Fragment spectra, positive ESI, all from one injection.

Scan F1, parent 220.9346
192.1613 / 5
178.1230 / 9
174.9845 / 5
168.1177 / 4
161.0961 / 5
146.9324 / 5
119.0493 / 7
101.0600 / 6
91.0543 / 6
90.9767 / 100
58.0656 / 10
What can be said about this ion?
Reads as inorganic or metal-containing ion. This scan alone may not settle the call. Retention time: 1.5 min.

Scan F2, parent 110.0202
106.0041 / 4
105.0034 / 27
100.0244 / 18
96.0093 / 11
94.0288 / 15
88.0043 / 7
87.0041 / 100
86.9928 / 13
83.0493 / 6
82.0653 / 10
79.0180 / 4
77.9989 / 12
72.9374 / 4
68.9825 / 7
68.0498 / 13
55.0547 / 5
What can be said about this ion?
Reads as magnesium adduct ion (MgC2H4N3O+). Retention time: 1.5 min.

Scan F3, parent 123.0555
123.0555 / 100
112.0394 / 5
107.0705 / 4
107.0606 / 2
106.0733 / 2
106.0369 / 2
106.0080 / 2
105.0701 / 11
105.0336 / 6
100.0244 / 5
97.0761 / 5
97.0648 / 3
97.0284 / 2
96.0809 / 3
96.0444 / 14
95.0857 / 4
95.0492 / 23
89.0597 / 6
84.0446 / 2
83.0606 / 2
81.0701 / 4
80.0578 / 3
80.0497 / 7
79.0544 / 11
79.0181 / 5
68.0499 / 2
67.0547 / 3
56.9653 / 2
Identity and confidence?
Ion C6H7N2O+, likely [M+H]+ of C6H6N2O; structure open. Retention time: 1.5 min.

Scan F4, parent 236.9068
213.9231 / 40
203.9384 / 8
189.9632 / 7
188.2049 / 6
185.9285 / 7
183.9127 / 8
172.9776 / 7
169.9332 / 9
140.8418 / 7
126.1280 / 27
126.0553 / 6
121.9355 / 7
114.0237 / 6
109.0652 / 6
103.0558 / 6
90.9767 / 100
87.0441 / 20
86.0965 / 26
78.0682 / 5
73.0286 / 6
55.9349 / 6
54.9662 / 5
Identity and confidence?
Reads as inorganic or metal-containing ion. Retention time: 1.6 min.

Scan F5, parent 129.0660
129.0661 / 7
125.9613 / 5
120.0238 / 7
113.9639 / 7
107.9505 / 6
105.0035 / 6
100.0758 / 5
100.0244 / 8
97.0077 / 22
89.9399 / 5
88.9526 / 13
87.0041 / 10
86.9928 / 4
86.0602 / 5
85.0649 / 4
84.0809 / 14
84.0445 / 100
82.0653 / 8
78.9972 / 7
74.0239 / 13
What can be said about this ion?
Composition C5H9N2O2+; not identified further. Retention time: 1.6 min.
Peak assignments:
- 129.0661 = C5H9N2O2+ (precursor)
- 86.0602 = C4H8NO+ (HNCO lost)
- 84.0445 = C4H6NO+ (CH3NO lost)
- 74.0239 = C2H4NO2+ (C3H5N lost)
Structure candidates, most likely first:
- 0.30 Glutamine, NC(=O)CCC(N)C(=O)O as [M+H-H2O]+
- 0.03 Pyroglutamic acid amide, NC(=O)C1CCC(=O)N1 as [M+H]+
- 0.67 not listed

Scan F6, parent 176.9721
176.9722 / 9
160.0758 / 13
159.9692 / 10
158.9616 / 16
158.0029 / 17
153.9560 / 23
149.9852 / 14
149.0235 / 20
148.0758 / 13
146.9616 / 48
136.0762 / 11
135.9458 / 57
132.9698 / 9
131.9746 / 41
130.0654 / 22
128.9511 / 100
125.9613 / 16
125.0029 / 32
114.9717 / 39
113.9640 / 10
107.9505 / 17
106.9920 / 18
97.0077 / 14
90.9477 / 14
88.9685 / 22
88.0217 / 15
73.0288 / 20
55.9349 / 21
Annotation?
Reads as inorganic or metal-containing ion. Retention time: 1.6 min.

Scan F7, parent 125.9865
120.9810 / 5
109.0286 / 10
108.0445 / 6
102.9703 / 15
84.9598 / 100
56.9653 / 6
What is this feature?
Reads as calcium adduct ion (CaC3H4NO2+). Retention time: 1.6 min.

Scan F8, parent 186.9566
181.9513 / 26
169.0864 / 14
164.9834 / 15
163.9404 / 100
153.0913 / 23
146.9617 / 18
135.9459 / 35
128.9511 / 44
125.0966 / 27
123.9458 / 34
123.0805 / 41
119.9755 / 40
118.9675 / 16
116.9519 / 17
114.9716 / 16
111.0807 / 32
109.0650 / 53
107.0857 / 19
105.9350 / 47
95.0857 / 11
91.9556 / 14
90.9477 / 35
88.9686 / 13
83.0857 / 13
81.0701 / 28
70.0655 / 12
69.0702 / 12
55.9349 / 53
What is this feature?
Reads as inorganic or metal-containing ion. Retention time: 1.6 min.

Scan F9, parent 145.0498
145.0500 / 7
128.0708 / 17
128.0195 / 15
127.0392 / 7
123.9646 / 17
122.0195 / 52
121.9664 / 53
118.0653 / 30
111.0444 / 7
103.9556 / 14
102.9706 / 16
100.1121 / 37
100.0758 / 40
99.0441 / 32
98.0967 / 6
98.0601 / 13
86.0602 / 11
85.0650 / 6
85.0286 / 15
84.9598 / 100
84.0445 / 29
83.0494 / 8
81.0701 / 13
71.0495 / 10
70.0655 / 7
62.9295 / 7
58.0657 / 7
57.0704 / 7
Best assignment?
Composition C6H9O4+; not identified further. Much of the strong signal is not assigned to this ion. Retention time: 1.6 min.

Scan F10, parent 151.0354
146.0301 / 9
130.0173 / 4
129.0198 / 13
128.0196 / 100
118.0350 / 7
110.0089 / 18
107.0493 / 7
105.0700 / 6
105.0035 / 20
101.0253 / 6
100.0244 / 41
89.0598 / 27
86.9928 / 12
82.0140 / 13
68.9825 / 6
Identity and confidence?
Reads as magnesium adduct ion (MgC5H7N2O2+). Retention time: 1.6 min.

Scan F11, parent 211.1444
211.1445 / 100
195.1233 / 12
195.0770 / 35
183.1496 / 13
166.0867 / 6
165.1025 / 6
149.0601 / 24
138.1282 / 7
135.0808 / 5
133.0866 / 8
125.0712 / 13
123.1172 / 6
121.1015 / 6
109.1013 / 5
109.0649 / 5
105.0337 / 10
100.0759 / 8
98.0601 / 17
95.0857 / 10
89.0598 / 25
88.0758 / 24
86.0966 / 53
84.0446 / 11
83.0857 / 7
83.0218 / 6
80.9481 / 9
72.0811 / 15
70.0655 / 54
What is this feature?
Likely Cyclo(proline-leucine), CC(C)CC1NC(=O)C2CCCN2C1=O or a close isomer (C11H18N2O2, [M+H]+). Likely class: Carboxylic acids and derivatives. Retention time: 1.7 min.
Peak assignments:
- 211.1445 = C11H19N2O2+ (precursor)
- 183.1496 = C10H19N2O+ (CO lost)
- 166.0867 = C9H12NO2+ (C2H7N lost)
- 165.1025 = C9H13N2O+ (C2H6O lost)
- 138.1282 = C9H16N+ (C2H3NO2 lost)
- 135.0808 = C9H11O+ (C2H8N2O lost)
- 125.0712 = C6H9N2O+ (C5H10O lost)
- 123.1172 = C9H15+ (C2H4N2O2 lost)
- 121.1015 = C9H13+ (C2H6N2O2 lost)
- 109.1013 = C8H13+ (C3H6N2O2 lost)
- 109.0649 = C7H9O+ (C4H10N2O lost)
- 105.0337 = C7H5O+ (C4H14N2O lost)
- 100.0759 = C5H10NO+ (C6H9NO lost)
- 98.0601 = C5H8NO+ (C6H11NO lost)
- 95.0857 = C7H11+ (C4H8N2O2 lost)
- 88.0758 = C4H10NO+ (C7H9NO lost)
- 86.0966 = C5H12N+ (C6H7NO2 lost)
- 84.0446 = C4H6NO+ (C7H13NO lost)
- 83.0857 = C6H11+ (C5H8N2O2 lost)
- 72.0811 = C4H10N+ (C7H9NO2 lost)
- 70.0655 = C4H8N+ (C7H11NO2 lost)
Structure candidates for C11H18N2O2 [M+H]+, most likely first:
- 0.44 Cyclo(proline-leucine), CC(C)CC1NC(=O)C2CCCN2C1=O
- 0.07 CC(C)CC1C(=O)NC2CCCN2C1=O
- 0.49 not listed

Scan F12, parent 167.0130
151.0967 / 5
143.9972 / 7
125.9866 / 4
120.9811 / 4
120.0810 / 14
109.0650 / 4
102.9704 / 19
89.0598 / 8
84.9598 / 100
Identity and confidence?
Reads as inorganic or metal-containing ion. Retention time: 1.7 min.

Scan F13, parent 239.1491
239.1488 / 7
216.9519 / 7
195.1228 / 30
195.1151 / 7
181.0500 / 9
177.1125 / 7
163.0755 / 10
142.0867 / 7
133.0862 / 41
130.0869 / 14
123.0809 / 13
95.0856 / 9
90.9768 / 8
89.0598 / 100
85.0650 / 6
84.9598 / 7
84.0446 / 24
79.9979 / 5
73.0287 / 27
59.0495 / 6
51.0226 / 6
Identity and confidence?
Tentatively pentaethylene glycol, OCCOCCOCCOCCOCCO (C10H22O6, [M+H]+). Likely class: Organooxygen compounds. Retention time: 1.7 min.
Peak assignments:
- 239.1488 = C10H23O6+ (precursor)
- 195.1228 = C8H19O5+ (C2H4O lost)
- 177.1125 = C8H17O4+ (C2H6O2 lost)
- 133.0862 = C6H13O3+ (C4H10O3 lost)
- 123.0809 = C8H11O+ (C2H12O5 lost)
- 95.0856 = C7H11+ (C3H12O6 lost)
- 89.0598 = C4H9O2+ (C6H14O4 lost)
- 85.0650 = C5H9O+ (C5H14O5 lost)
- 73.0287 = C3H5O2+ (C7H18O4 lost)
- 59.0495 = C3H7O+ (C7H16O5 lost)
- 51.0226 = C4H3+ (C6H20O6 lost)
Structure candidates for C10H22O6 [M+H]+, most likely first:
- 0.60 pentaethylene glycol, OCCOCCOCCOCCOCCO
- 0.40 not listed

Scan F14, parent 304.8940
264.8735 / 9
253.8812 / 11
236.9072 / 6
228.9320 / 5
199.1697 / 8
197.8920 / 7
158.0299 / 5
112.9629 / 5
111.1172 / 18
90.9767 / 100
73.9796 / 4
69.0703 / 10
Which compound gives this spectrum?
Reads as inorganic or metal-containing ion. Retention time: 1.7 min.

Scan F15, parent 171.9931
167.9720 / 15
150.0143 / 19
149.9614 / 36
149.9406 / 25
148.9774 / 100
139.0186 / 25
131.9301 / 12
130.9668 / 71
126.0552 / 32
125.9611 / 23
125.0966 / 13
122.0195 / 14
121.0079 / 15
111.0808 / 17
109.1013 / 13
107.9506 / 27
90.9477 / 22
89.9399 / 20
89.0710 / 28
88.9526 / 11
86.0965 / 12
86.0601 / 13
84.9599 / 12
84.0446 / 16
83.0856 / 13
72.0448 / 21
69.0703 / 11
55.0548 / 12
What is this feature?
Reads as inorganic or metal-containing ion. This scan alone may not settle the call. Retention time: 1.7 min.

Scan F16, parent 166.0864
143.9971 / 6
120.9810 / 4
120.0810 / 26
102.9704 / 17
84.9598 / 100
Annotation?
Composition C9H12NO2+; not identified further. Much of the strong signal is not assigned to this ion. Retention time: 1.7 min.

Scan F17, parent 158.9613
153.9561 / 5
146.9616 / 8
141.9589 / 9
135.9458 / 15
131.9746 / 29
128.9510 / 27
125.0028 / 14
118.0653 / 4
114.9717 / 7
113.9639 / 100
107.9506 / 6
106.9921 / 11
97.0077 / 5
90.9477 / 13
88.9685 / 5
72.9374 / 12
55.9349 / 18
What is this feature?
Reads as inorganic or metal-containing ion. Retention time: 1.8 min.

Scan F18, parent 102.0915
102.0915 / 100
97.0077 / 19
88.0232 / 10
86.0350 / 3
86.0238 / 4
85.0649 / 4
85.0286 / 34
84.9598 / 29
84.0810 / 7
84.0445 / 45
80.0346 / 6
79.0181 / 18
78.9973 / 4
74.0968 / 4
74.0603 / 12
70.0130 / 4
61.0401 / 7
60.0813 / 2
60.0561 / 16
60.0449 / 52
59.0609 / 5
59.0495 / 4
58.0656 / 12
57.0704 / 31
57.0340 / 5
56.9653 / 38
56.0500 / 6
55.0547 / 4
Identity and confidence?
Composition C5H12NO+; not identified further. Retention time: 1.8 min.

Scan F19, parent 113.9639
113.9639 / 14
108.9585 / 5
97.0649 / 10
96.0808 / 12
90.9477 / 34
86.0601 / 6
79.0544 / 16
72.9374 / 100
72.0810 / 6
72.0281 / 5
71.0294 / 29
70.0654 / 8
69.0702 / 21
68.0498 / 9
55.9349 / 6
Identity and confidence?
Reads as iron adduct ion (FeC2H4NO+). Retention time: 1.8 min.
